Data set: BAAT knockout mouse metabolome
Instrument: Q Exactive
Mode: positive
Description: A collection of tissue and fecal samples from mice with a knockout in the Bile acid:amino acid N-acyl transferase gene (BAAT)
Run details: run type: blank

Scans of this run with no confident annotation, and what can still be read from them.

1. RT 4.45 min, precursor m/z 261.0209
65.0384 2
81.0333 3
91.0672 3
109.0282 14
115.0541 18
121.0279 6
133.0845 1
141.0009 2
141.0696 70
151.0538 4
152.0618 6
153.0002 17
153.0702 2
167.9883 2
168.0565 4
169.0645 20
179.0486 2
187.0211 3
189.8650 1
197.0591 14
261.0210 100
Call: C13H9O4S+; most likely C13H8O4S as [M+H]+. No structure assigned.
Peaks: 81.0333 C5H5O+; 109.0282 C6H5O2+; 115.0541 C9H7+; 121.0279 C7H5O2+; 141.0696 C11H9+; 151.0538 C12H7+; 153.0002 C7H5O2S+; 169.0645 C12H9O+ (loss of CO3S); 197.0591 C13H9O2+ (loss of O2S); 261.0210 precursor
Structure candidates for C13H8O4S [M+H]+, most likely first: O=C1Oc2ccccc2S(=O)(=O)c2ccccc21 (in silico) 0.07; 3-hydroxy-10,10-dioxothioxanthen-9-one, O=C1c2ccccc2S(=O)(=O)c2cc(O)ccc21 0.06; O=C1c2ccccc2OS(=O)(=O)c2ccccc21 (in silico) 0.05; 10,10-dioxophenoxathiine-3-carbaldehyde, O=Cc1ccc2c(c1)Oc1ccccc1S2(=O)=O 0.03; something else 0.79

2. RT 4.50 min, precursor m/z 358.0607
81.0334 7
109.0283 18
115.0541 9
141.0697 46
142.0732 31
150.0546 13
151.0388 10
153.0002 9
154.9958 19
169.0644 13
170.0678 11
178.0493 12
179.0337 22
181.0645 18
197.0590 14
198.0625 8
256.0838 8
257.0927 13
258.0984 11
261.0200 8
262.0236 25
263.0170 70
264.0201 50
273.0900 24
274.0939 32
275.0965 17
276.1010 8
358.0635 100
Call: Reads as metal adduct ion.

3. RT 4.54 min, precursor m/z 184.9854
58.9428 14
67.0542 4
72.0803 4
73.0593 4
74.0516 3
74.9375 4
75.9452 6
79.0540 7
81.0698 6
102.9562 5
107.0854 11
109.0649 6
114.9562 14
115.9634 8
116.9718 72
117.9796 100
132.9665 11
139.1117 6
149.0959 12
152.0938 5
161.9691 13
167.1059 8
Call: Reads as inorganic or metal-containing ion.

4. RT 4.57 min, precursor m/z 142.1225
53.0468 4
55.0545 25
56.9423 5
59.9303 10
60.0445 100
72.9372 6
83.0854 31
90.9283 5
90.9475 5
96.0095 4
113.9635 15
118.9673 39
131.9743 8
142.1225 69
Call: C8H16NO+; most likely C8H15NO as [M+H]+. No structure assigned.
Peaks: 55.0545 C4H7+ (loss of C4H9NO); 60.0445 C2H6NO+ (loss of C6H10); 83.0854 C6H11+ (loss of C2H5NO); 142.1225 precursor
Structure candidates for C8H15NO [M+H]+, most likely first: N-Cyclohexylacetamide, CC(=O)NC1CCCCC1 0.49; something else 0.51

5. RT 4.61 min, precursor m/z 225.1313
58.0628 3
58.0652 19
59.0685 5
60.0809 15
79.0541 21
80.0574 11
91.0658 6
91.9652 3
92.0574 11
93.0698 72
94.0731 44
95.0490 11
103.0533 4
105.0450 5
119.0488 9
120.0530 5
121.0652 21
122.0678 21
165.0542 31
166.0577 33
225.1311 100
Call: Neutral losses: C3H9N to 166.0577. By mass alone: 121.0652 C8H9O+, 95.0490 C6H7O+, 93.0698 C7H9+, 79.0541 C6H7+, 60.0809 C3H10N+, 58.0652 C3H8N+.

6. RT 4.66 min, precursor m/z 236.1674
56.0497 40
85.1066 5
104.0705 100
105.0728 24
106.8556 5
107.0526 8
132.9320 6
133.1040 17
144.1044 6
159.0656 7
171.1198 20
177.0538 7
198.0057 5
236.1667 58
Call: Candidate ion formulas, none certain: C11H26NO2S+ 0.68. The first would be C11H25NO2S as [M+H]+. If C11H26NO2S+: main product ions: 171.1198 C10H19S+, 133.1040 C7H17S+, 107.0526 C4H11OS+, 104.0705 C4H10NO2+, 56.0497 C3H6N+.

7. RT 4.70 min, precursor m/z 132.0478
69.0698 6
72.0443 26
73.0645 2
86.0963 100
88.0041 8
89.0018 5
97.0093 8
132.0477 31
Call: Ion formula probably C5H10NOS+. May be an in-source fragment. Much of the strong signal is not assigned to this ion.

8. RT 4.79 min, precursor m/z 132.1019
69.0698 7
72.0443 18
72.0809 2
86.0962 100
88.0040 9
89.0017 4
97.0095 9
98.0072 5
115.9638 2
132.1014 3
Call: [M+H]+ of C6H13NO2; a weak lead is Leucine, CC(C)CC(N)C(=O)O or something close to it. Likely class: Carboxylic acids and derivatives.
Peaks: 69.0698 C5H9+ (loss of CH5NO2); 72.0443 C3H6NO+ (loss of C3H8O); 86.0962 C5H12N+ (loss of CH2O2); 132.1014 precursor
Structure candidates for C6H13NO2 [M+H]+, most likely first: Leucine, CC(C)CC(N)C(=O)O 0.68; Isoleucine, CCC(C)C(N)C(=O)O 0.04; something else 0.28

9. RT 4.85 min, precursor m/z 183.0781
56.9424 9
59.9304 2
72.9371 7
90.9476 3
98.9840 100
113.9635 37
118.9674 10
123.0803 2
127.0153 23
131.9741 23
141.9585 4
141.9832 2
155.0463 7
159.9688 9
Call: Likely Triethyl phosphate, CCOP(=O)(OCC)OCC (C6H15O4P, [M+H]+). A better scan would help confirm this.
Peaks: 98.9840 H4O4P+ (loss of C6H12); 127.0153 C2H8O4P+ (loss of C4H8); 155.0463 C4H12O4P+ (loss of C2H4)
Structure candidates for C6H15O4P [M+H]+, most likely first: Triethyl phosphate, CCOP(=O)(OCC)OCC 0.72; something else 0.28

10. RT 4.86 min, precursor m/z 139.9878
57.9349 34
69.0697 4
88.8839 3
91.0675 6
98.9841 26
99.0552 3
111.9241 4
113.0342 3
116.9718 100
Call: Reads as inorganic or metal-containing ion.

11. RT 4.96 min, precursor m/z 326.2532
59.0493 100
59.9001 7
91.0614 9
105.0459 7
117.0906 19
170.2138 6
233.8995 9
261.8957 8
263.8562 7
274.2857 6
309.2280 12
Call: Ion formula probably C15H36NO6+. A better scan would help confirm this.
Peaks: 59.0493 C3H7O+; 117.0906 C6H13O2+
Structure candidates for C15H32O6 [M+NH4]+, most likely first: PPG (5), CC(O)COC(C)COC(C)COC(C)COC(C)CO 0.19; something else 0.81

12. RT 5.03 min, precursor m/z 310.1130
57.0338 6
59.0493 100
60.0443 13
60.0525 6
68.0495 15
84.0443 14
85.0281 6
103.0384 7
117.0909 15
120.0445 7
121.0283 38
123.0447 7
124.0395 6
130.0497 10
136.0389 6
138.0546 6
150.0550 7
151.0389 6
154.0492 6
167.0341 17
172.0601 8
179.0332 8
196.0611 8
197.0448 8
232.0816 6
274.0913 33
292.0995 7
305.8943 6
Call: Likely N-acetylneuraminate, CC(=O)NC1C(O)CC(O)(C(=O)O)OC1C(O)C(O)CO or a close isomer (C11H19NO9, [M+H]+). Likely class: Organooxygen compounds.
Peaks: 57.0338 C3H5O+; 59.0493 C3H7O+; 60.0443 C2H6NO+; 68.0495 C4H6N+; 84.0443 C4H6NO+; 85.0281 C4H5O2+; 103.0384 C4H7O3+; 117.0909 C6H13O2+; 120.0445 C7H6NO+; 121.0283 C7H5O2+; 123.0447 C7H7O2+; 124.0395 C6H6NO2+; 130.0497 C5H8NO3+; 136.0389 C7H6NO2+; 138.0546 C7H8NO2+; 150.0550 C8H8NO2+; 151.0389 C8H7O3+; 154.0492 C7H8NO3+; 167.0341 C8H7O4+; 172.0601 C7H10NO4+; 179.0332 C9H7O4+; 196.0611 C9H10NO4+; 197.0448 C9H9O5+; 232.0816 C9H14NO6+ (loss of C2H6O3); 274.0913 C11H16NO7+ (loss of 2 H2O)
Structure candidates for C11H19NO9 [M+H]+, most likely first: N-acetylneuraminate, CC(=O)NC1C(O)CC(O)(C(=O)O)OC1C(O)C(O)CO 0.36; Aceneuramic acid, CC(=O)NC(C(O)CC(=O)C(=O)O)C(O)C(O)C(O)CO 0.16; CC(=O)NC(C(O)C(O)CO)C1OC(O)(C(=O)O)CC1O 0.07; CC(=O)NC1C(O)CC2(OC1C(O)C(O)CO)OC2(O)O 0.07; CC(=O)NC1C(O)CC(O)(C(=O)O)OC(C(O)CO)C1O 0.05; something else 0.29

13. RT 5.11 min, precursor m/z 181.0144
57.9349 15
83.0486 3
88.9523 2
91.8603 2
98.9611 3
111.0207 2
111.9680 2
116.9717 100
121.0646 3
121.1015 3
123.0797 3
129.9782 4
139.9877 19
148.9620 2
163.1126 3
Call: Reads as inorganic or metal-containing ion.

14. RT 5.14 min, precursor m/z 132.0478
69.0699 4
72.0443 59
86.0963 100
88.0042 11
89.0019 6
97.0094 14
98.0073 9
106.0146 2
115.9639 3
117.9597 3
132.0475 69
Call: Ion formula probably C5H10NOS+. May be an in-source fragment.

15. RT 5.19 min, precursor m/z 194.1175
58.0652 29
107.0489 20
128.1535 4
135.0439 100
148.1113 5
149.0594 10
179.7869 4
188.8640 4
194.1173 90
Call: Tentatively (4-carboxyphenyl)methyl-trimethylazanium, C[N+](C)(C)Cc1ccc(C(=O)O)cc1 (C11H16NO2, [M]+).
Peaks: 58.0652 C3H8N+; 107.0489 C7H7O+ (loss of C4H9NO); 135.0439 C8H7O2+ (loss of C3H9N); 148.1113 C10H14N+ (loss of CH2O2); 149.0594 C9H9O2+ (loss of C2H7N); 194.1173 precursor
Structure candidates for C11H16NO2 [M]+, most likely first: (4-carboxyphenyl)methyl-trimethylazanium, C[N+](C)(C)Cc1ccc(C(=O)O)cc1 0.57; (3-carboxyphenyl)methyl-trimethylazanium, C[N+](C)(C)Cc1cccc(C(=O)O)c1 0.06; something else 0.37

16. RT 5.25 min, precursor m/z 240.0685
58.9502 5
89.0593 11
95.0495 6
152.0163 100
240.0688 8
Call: C11H14NO3S+; most likely C11H13NO3S as [M+H]+. No structure assigned.
Peaks: 95.0495 C6H7O+; 152.0163 C7H6NOS+ (loss of C4H8O2); 240.0688 precursor

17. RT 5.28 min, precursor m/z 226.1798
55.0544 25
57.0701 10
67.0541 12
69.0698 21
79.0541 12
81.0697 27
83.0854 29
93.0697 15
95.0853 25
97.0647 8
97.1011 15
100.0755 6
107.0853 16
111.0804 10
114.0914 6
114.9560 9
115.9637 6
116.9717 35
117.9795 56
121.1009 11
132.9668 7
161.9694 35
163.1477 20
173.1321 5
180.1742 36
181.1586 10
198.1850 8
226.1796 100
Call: Ion formula probably C13H24NO2+.
Peaks: 55.0544 C4H7+; 57.0701 C4H9+; 67.0541 C5H7+; 69.0698 C5H9+; 79.0541 C6H7+; 81.0697 C6H9+; 83.0854 C6H11+; 93.0697 C7H9+; 95.0853 C7H11+; 97.0647 C6H9O+; 97.1011 C7H13+; 100.0755 C5H10NO+; 107.0853 C8H11+; 111.0804 C7H11O+; 114.0914 C6H12NO+; 121.1009 C9H13+; 163.1477 C12H19+ (loss of CH5NO2); 173.1321 C13H17+ (loss of 2 H2O + NH3); 180.1742 C12H22N+ (loss of CH2O2); 181.1586 C12H21O+ (loss of CH3NO); 198.1850 C12H24NO+ (loss of CO); 226.1796 precursor
Structure candidates for C13H25NO3 [M+H-H2O]+, most likely first: 13-amino-13-oxotridecanoic acid, NC(=O)CCCCCCCCCCCC(=O)O (in silico) 0.11; something else 0.89

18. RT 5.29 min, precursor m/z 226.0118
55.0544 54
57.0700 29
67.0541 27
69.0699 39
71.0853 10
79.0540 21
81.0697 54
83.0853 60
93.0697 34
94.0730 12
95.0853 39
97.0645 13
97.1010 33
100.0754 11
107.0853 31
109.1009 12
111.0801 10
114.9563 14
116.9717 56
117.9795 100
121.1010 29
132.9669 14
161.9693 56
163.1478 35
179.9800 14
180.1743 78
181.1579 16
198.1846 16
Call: Reads as inorganic or metal-containing ion. A better scan would help confirm this.

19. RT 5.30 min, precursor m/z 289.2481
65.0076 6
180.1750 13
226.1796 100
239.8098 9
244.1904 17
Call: C15H33N2O3+; most likely C15H32N2O3 as [M+H]+. No structure assigned.
Peaks: 180.1750 C12H22N+; 226.1796 C13H24NO2+ (loss of C2H9NO); 244.1904 C13H26NO3+ (loss of C2H7N)
